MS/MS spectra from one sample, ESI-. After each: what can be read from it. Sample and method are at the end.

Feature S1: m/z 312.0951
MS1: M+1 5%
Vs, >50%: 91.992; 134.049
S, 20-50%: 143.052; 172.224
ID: [M+HCOO]- of C10H13N5O4; a weak lead is Adenosine, Nc1ncnc2c1ncn2C1OC(CO)C(O)C1O or something close to it. Observed at 13.9 min. Collision energy 53.

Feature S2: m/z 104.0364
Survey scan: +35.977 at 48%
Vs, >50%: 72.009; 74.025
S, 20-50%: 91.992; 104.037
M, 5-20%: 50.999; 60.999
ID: Neutral losses: CH2O to 74.025, CH4O to 72.009. Low-mass fragments fit 74.025 C2H4NO2-, 72.009 C2H2NO2-. Observed at 14.0 min. Collision energy 53.

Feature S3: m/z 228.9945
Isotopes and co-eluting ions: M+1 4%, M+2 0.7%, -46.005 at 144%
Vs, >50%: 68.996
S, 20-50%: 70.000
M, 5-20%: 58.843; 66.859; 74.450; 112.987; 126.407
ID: The ion is C4H3F6O4-. Class: Organooxygen compounds. A better scan would help confirm this. Observed at 14.0 min. Collision energy 53.
Peak formulas, by exact mass: m/z 68.996 CF3-

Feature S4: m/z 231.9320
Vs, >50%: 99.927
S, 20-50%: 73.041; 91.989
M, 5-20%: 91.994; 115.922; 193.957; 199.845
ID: Likely inorganic or metal-containing ion. A better scan would help confirm this. Observed at 14.0 min. Collision energy 53.

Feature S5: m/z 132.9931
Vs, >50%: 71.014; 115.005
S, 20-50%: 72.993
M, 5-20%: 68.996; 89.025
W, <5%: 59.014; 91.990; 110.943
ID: Low-mass fragments fit 71.014 C3H3O2-. The spectrum may be mixed. Observed at 14.1 min. Collision energy 53.

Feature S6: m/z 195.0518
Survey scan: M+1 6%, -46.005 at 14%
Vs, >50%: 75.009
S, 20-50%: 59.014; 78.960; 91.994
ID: Tentative composition C6H11O7-. Class: Organooxygen compounds. Observed at 14.1 min. Collision energy 53.
Peak formulas, by exact mass: m/z 59.014 C2H3O2- | m/z 75.009 C2H3O3-

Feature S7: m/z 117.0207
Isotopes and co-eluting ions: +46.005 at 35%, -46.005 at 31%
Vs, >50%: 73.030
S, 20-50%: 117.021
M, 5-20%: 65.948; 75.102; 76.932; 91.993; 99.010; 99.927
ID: Tentative composition C5HN4-. This ion alone may not settle the call. Observed at 14.1 min. Collision energy 53.

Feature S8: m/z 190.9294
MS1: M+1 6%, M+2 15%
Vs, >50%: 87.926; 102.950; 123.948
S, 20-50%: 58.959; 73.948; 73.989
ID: Likely inorganic or metal-containing ion. Observed at 14.1 min. Collision energy 53.

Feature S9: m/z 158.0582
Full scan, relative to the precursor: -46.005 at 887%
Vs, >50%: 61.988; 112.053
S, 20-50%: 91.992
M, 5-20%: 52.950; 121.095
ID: Tentative composition C3H13NO4P-. Observed at 14.1 min. Collision energy 53.

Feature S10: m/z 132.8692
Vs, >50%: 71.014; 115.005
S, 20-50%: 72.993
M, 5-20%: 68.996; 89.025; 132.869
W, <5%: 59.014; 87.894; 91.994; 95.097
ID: Not annotated. The spectrum may be mixed. Observed at 14.2 min. Collision energy 53.

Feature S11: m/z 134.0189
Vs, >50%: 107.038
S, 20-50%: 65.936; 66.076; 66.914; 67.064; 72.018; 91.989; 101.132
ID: Tentative composition C5HN4O-. What was isolated is the M+1 isotope of that ion. The spectrum may be mixed. Observed at 14.2 min. Collision energy 53.

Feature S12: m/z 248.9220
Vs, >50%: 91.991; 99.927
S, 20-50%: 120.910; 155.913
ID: Likely inorganic or metal-containing ion. Observed at 14.2 min. Collision energy 53.

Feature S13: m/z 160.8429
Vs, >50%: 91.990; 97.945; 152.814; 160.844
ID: Likely inorganic or metal-containing ion. A better scan would help confirm this. Observed at 14.2 min. Collision energy 53.

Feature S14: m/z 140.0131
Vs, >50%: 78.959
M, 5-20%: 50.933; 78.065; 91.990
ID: Likely inorganic or metal-containing ion. Observed at 14.2 min. Collision energy 53.

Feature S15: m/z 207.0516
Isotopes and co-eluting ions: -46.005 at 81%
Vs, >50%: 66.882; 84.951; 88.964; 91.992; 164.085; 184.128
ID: Tentative composition C7H11O7-. A better scan would help confirm this. Some main peaks are unassigned, so the spectrum may be mixed. Observed at 14.2 min. Collision energy 53.

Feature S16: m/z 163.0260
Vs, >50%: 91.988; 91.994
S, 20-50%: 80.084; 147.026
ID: Tentative composition C6H3N4O2-. A better scan would help confirm this. Some main peaks are unassigned, so the spectrum may be mixed. The spectrum may be mixed. Observed at 14.3 min. Collision energy 53.

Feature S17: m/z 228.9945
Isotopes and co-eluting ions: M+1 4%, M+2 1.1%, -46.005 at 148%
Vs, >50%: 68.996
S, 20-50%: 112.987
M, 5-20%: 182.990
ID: Tentative composition C4H3F6O4-. Observed at 14.3 min. Collision energy 53.
Peak formulas, by exact mass: m/z 68.996 CF3- | m/z 182.990 C3HF6O2-

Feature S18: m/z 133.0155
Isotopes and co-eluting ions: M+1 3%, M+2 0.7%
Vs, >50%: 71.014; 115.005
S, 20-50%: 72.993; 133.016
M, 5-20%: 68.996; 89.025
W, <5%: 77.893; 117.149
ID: Tentative composition C5HN4O-. A better scan would help confirm this. Observed at 14.3 min. Collision energy 53.

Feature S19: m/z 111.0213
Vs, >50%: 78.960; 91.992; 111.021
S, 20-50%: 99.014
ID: Likely inorganic or metal-containing ion. A better scan would help confirm this. Observed at 14.4 min. Collision energy 53.

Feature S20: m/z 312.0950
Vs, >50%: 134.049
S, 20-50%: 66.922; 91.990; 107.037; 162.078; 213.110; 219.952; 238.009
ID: Tentatively Adenosine, Nc1ncnc2c1ncn2C1OC(CO)C(O)C1O (C10H13N5O4, [M+HCOO]-). Observed at 14.4 min. Collision energy 53.
Structure candidates for C10H13N5O4 [M+HCOO]-, most likely first: Adenosine, Nc1ncnc2c1ncn2C1OC(CO)C(O)C1O (0.64) | other (0.36)
Peak formulas, by exact mass: m/z 134.049 C7H6N2O-•

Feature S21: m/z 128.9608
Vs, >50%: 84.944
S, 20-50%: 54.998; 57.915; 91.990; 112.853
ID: Likely inorganic or metal-containing ion. A better scan would help confirm this. The spectrum may be mixed. Observed at 14.4 min. Collision energy 53.

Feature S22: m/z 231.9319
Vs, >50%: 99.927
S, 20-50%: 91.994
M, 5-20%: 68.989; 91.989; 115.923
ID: Likely inorganic or metal-containing ion. A better scan would help confirm this. Observed at 14.4 min. Collision energy 53.

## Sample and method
Organism or sample type: Mus musculus
Instrument: Thermo Q Exactive Orbitrap
Study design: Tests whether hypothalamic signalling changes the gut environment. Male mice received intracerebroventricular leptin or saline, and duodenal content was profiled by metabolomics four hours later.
Dose: 3 µg per mouse
Material: duodenum intestinal content
Treatment: intracerebroventricular leptin
Time: 4 h after injection
Sample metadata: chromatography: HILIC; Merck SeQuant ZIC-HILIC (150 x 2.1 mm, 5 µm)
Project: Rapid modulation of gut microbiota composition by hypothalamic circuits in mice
